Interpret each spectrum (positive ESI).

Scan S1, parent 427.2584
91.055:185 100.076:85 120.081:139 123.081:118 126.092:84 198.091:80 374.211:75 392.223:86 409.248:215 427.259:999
Tentative composition C25H35N2O4+. Confidence 0.66. Observed at 2.2 min.
Peak assignments: 427.259: C25H35N2O4+ precursor; 409.248: C25H33N2O3+ (loss of H2O); 392.223: C25H30NO3+ (loss of H2O + NH3); 374.211: C25H28NO2+ (loss of 2 H2O + NH3); 198.091: C13H12NO+; 126.092: C7H12NO+; 123.081: C8H11O+; 120.081: C8H10N+; 100.076: C5H10NO+; 91.055: C7H7+

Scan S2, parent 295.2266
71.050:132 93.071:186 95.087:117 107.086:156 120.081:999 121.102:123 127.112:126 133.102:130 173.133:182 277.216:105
Mass differences fit H2O to 277.216. By mass alone: 133.102 C10H13+, 121.102 C9H13+, 107.086 C8H11+, 95.087 C7H11+, 93.071 C7H9+, 71.050 C4H7O+. Observed at 2.3 min.

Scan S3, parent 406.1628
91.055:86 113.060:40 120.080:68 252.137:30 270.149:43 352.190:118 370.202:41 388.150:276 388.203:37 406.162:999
Tentative composition C22H25NNaO5+. Observed at 2.3 min.

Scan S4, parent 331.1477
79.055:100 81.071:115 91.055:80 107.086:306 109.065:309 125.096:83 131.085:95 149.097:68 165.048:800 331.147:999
Tentative composition C18H23N2O2S+. Confidence 0.65. Observed at 2.3 min.
Peak assignments: 331.147: C18H23N2O2S+ precursor; 165.048: C8H9N2S+; 149.097: C10H13O+; 131.085: C10H11+; 125.096: C8H13O+; 109.065: C7H9O+; 107.086: C8H11+; 91.055: C7H7+; 81.071: C6H9+; 79.055: C6H7+

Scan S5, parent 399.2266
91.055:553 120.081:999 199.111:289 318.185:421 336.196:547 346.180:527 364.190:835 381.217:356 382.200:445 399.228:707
Likely formula C23H30N2O4 ([M+H]+, ion C23H31N2O4+). Confidence 0.72. Observed at 2.4 min.
Peak assignments: 399.228: C23H31N2O4+ precursor; 382.200: C23H28NO4+ (loss of NH3); 381.217: C23H29N2O3+ (loss of H2O); 364.190: C23H26NO3+ (loss of H2O + NH3); 346.180: C23H24NO2+ (loss of 2 H2O + NH3); 336.196: C22H26NO2+ (loss of CH5NO2); 318.185: C22H24NO+ (loss of CH7NO3); 199.111: C14H15O+; 120.081: C8H10N+; 91.055: C7H7+

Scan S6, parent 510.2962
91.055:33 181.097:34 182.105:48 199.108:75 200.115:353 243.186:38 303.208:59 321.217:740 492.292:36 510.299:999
Formula candidates: C29H40N3O5+, score 0.09. Observed at 2.4 min.

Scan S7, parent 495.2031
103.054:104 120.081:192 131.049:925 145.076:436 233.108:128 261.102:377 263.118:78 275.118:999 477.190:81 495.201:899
Likely formula C29H26N4O4 ([M+H]+, ion C29H27N4O4+). Likely class: Carboxylic acids and derivatives. Confidence 0.87. Observed at 2.5 min.
Peak assignments: 495.201: C29H27N4O4+ precursor; 275.118: C18H15N2O+; 263.118: C17H15N2O+; 261.102: C17H13N2O+; 233.108: C16H13N2+; 145.076: C9H9N2+; 131.049: C9H7O+; 120.081: C8H10N+; 103.054: C8H7+

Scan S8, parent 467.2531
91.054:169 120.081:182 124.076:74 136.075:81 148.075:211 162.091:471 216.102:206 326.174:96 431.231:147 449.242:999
Likely formula C27H34N2O5 ([M+H]+, ion C27H35N2O5+). Confidence 0.84. Observed at 2.5 min.
Peak assignments: 449.242: C27H33N2O4+ (loss of H2O); 216.102: C13H14NO2+; 148.075: C9H10NO+; 136.075: C8H10NO+; 124.076: C7H10NO+; 120.081: C8H10N+; 91.054: C7H7+

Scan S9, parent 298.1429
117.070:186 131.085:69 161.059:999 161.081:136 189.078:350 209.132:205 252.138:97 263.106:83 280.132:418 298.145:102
Likely formula C18H19NO3 ([M+H]+, ion C18H20NO3+). Confidence 0.86. Observed at 2.6 min.
Peak assignments: 298.145: C18H20NO3+ precursor; 280.132: C18H18NO2+ (loss of H2O); 263.106: C18H15O2+ (loss of H2O + NH3); 252.138: C17H18NO+ (loss of CH2O2); 209.132: C16H17+ (loss of C2H3NO3); 189.078: C11H11NO2+•; 161.059: C10H9O2+; 131.085: C10H11+; 117.070: C9H9+

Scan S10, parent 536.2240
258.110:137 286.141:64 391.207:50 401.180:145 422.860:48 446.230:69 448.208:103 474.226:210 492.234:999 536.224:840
Likely formula C28H35NO8 ([M+Na]+, ion C28H35NNaO8+). Observed at 2.6 min.

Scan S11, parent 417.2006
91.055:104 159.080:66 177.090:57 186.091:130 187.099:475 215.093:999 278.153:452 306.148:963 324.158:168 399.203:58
Tentative composition C22H29N2O6+. Another ion of the same compound would help confirm this. Confidence 0.62. Observed at 2.6 min.
Peak assignments: 324.158: C17H24O6+•; 278.153: C19H20NO+; 215.093: C10H15O5+; 187.099: C12H13NO+•; 186.091: C12H12NO+; 177.090: C11H13O2+; 91.055: C7H7+

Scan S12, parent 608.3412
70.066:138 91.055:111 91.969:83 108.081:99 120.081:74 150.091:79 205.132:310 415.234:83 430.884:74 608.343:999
By mass alone: 120.081 C8H10N+, 108.081 C7H10N+, 91.055 C7H7+, 70.066 C4H8N+. Possible markers: 120.081 (phenylalanine immonium), 91.055 (benzyl or tropylium), 70.066 (proline immonium). Observed at 2.6 min.

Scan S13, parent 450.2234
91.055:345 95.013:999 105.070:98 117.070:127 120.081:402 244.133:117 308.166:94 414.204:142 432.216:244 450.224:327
Tentative composition C27H32NO5+. Confidence 0.78. Observed at 2.6 min.
Peak assignments: 450.224: C27H32NO5+ precursor; 432.216: C27H30NO4+ (loss of H2O); 308.166: C20H22NO2+; 244.133: C15H18NO2+; 120.081: C8H10N+; 117.070: C9H9+; 105.070: C8H9+; 95.013: C5H3O2+; 91.055: C7H7+

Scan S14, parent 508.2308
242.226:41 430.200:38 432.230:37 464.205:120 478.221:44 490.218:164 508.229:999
Tentative composition C27H35NNaO7+. Confidence 0.56. Observed at 2.6 min.
Peak assignments: 508.229: C27H35NNaO7+ precursor; 478.221: C26H33NNaO6+ (loss of CH2O); 464.205: C25H31NNaO6+ (loss of C2H4O); 432.230: C26H33NaO4+•

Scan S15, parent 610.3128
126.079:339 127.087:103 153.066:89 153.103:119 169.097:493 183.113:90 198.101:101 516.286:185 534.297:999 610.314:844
Unassigned. Observed at 2.7 min.

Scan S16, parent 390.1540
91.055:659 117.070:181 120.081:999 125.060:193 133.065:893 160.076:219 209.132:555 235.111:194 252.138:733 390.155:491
Formula candidates: C20H24NO7+, score 0.74. If C20H24NO7+: main product ions: 252.138 C17H18NO+, 235.111 C17H15O+, 209.132 C16H17+, 160.076 C10H10NO+, 133.065 C9H9O+, 125.060 C7H9O2+, 120.081 C8H10N+, 117.070 C9H9+, 91.055 C7H7+. Observed at 2.7 min.

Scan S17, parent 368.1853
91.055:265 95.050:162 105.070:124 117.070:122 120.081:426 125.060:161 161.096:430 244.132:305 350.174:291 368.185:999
Likely formula C22H25NO4 ([M+H]+, ion C22H26NO4+). Confidence 0.84. Observed at 2.7 min.
Peak assignments: 368.185: C22H26NO4+ precursor; 350.174: C22H24NO3+ (loss of H2O); 161.096: C11H13O+; 125.060: C7H9O2+; 120.081: C8H10N+; 117.070: C9H9+; 105.070: C8H9+; 95.050: C6H7O+; 91.055: C7H7+

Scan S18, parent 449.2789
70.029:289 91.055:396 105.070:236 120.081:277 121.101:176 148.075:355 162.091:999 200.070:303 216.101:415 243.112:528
By mass alone: 121.101 C9H13+, 120.081 C8H10N+, 105.070 C8H9+, 91.055 C7H7+, 70.029 C3H4NO+. Possible markers: 120.081 (phenylalanine immonium), 91.055 (benzyl or tropylium). Observed at 2.7 min.

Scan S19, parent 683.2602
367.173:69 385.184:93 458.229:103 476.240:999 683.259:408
Formula candidates: C30H45N4O10P2+, score 0.11. Observed at 2.7 min.

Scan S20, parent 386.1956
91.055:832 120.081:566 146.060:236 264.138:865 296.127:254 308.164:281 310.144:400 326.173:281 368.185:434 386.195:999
Likely formula C22H27NO5 ([M+H]+, ion C22H28NO5+). Confidence 0.81. Observed at 2.8 min.
Peak assignments: 386.195: C22H28NO5+ precursor; 368.185: C22H26NO4+ (loss of H2O); 310.144: C19H20NO3+ (loss of C3H8O2); 308.164: C20H22NO2+ (loss of C2H6O3); 264.138: C18H18NO+; 146.060: C9H8NO+; 120.081: C8H10N+; 91.055: C7H7+

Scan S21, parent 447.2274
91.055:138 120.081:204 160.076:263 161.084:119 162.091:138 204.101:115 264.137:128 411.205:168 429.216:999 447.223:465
Likely formula C27H30N2O4 ([M+H]+, ion C27H31N2O4+). Confidence 0.75. Observed at 2.8 min.
Peak assignments: 429.216: C27H29N2O3+ (loss of H2O); 264.137: C15H20O4+•; 162.091: C10H12NO+; 161.084: C10H11NO+•; 160.076: C10H10NO+; 120.081: C8H10N+; 91.055: C7H7+

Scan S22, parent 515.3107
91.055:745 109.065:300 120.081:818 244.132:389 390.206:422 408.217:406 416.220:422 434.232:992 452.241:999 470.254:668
Likely formula C29H39NO6 ([M+NH4]+, ion C29H43N2O6+). Confidence 0.78. Observed at 2.8 min.
Peak assignments: 470.254: C27H36NO6+ (loss of C2H7N); 434.232: C27H32NO4+ (loss of C2H11NO2); 416.220: C24H32O6+•; 390.206: C22H30O6+•; 120.081: C8H10N+; 109.065: C7H9O+; 91.055: C7H7+

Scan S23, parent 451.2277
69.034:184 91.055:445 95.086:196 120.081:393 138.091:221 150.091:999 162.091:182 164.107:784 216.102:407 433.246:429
By mass alone: 120.081 C8H10N+, 95.086 C7H11+, 91.055 C7H7+, 69.034 C4H5O+. Possible markers: 120.081 (phenylalanine immonium), 91.055 (benzyl or tropylium). Formula candidates: C19H35N2O10+, score 0.11. Observed at 2.9 min.

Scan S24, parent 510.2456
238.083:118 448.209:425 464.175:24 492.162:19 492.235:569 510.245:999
Mass differences fit H2O to 492.235. Formula candidates: C27H37NNaO7+, score 0.83; C24H36N3O9+, score 0.15. If right, neutral C27H37NO7, [M+Na]+. If C27H37NNaO7+: fragment formulas: 492.235 C27H35NNaO6+, 448.209 C25H31NNaO5+, 238.083 C13H13NNaO2+. Observed at 2.9 min.

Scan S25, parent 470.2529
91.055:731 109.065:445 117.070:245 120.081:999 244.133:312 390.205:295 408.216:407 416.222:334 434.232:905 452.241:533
Likely formula C27H35NO6 ([M+H]+, ion C27H36NO6+). Confidence 0.86. Observed at 2.9 min.
Peak assignments: 434.232: C27H32NO4+ (loss of 2 H2O); 416.222: C27H30NO3+ (loss of 3 H2O); 408.216: C25H30NO4+ (loss of C2H6O2); 244.133: C15H18NO2+; 120.081: C8H10N+; 117.070: C9H9+; 109.065: C7H9O+; 91.055: C7H7+
Possible structures for C27H35NO6 [M+H]+ (probability): 12% CC(CC=CC1C2OC2(C)C(C)C2C(Cc3ccccc3)NC(=O)C12O)C(=O)C(C)(O)CC=O (in silico); 88% something else

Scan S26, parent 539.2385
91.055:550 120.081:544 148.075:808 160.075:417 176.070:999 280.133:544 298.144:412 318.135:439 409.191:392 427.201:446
By mass alone: 120.081 C8H10N+, 91.055 C7H7+. Possible markers: 120.081 (phenylalanine immonium), 91.055 (benzyl or tropylium). Observed at 2.9 min.

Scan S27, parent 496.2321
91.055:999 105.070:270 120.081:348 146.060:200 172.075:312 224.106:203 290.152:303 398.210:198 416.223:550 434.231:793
Likely Cytochalasine, CC1CC=CC2C3OC3(C)C(C)C3C(Cc4ccccc4)NC(=O)C23OC(=O)OC=CC(C)(O)C1=O or a close isomer (C28H33NO7, [M+H]+). Confidence 0.75. Observed at 3.0 min.
Peak assignments: 416.223: C27H30NO3+ (loss of CH4O4); 398.210: C24H30O5+•; 290.152: C17H22O4+•; 224.106: C15H14NO+; 146.060: C9H8NO+; 120.081: C8H10N+; 105.070: C8H9+; 91.055: C7H7+
Possible structures for C28H33NO7 [M+H]+ (probability): 16% Cytochalasine, CC1CC=CC2C3OC3(C)C(C)C3C(Cc4ccccc4)NC(=O)C23OC(=O)OC=CC(C)(O)C1=O; 16% CC1=C(C)C2C(Cc3ccccc3)NC(=O)C23OC(=O)OC=CC(C)(O)C(=O)C(C)CC=CC3C1O; 68% something else

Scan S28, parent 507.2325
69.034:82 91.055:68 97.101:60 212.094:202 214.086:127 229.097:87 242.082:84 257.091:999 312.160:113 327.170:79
By mass alone: 97.101 C7H13+, 91.055 C7H7+, 69.034 C4H5O+. Observed at 3.0 min.

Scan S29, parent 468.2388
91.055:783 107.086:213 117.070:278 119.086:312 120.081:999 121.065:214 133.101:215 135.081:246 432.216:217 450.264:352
Likely formula C27H33NO6 ([M+H]+, ion C27H34NO6+). Confidence 0.72. Observed at 3.0 min.
Peak assignments: 432.216: C27H30NO4+ (loss of 2 H2O); 135.081: C9H11O+; 133.101: C10H13+; 121.065: C8H9O+; 120.081: C8H10N+; 119.086: C9H11+; 117.070: C9H9+; 107.086: C8H11+; 91.055: C7H7+

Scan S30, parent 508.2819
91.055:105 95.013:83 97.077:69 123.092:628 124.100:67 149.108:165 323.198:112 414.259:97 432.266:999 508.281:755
Tentative composition C30H34N7O+. Confidence 0.51. Observed at 3.0 min.
Peak assignments: 508.281: C30H34N7O+ precursor; 323.198: C18H23N6+; 149.108: C9H13N2+; 123.092: C7H11N2+; 97.077: C5H9N2+; 91.055: C7H7+

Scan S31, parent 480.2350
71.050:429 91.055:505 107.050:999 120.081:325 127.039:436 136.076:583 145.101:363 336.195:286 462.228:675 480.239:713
Likely formula C28H33NO6 ([M+H]+, ion C28H34NO6+). Confidence 0.75. Observed at 3.1 min.
Peak assignments: 480.239: C28H34NO6+ precursor; 462.228: C28H32NO5+ (loss of H2O); 336.195: C22H26NO2+; 145.101: C11H13+; 136.076: C8H10NO+; 127.039: C6H7O3+; 120.081: C8H10N+; 107.050: C7H7O+; 91.055: C7H7+; 71.050: C4H7O+

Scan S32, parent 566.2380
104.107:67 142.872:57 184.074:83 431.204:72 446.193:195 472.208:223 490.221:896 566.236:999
By mass alone: 104.107 C5H14NO+. Formula candidates: C24H41NO12P+, score 0.09. Observed at 3.1 min.

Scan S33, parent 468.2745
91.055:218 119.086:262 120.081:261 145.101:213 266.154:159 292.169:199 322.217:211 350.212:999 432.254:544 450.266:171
Likely formula C28H37NO5 ([M+H]+, ion C28H38NO5+). Confidence 0.83. Observed at 3.1 min.
Peak assignments: 450.266: C28H36NO4+ (loss of H2O); 432.254: C28H34NO3+ (loss of 2 H2O); 350.212: C23H28NO2+; 322.217: C22H28NO+; 292.169: C20H22NO+; 266.154: C18H20NO+; 145.101: C11H13+; 120.081: C8H10N+; 119.086: C9H11+; 91.055: C7H7+

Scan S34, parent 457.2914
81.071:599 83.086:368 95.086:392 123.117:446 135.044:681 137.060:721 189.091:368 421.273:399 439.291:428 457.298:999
Mass differences fit 2 H2O to 421.273. By mass alone: 123.117 C9H15+, 95.086 C7H11+, 83.086 C6H11+, 81.071 C6H9+. Observed at 3.1 min.

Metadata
Organism: Solanum tuberosum
Acquired on: Orbitrap
Extract: methanol with 1% acetic acid
Material: tuber skin (periderm)
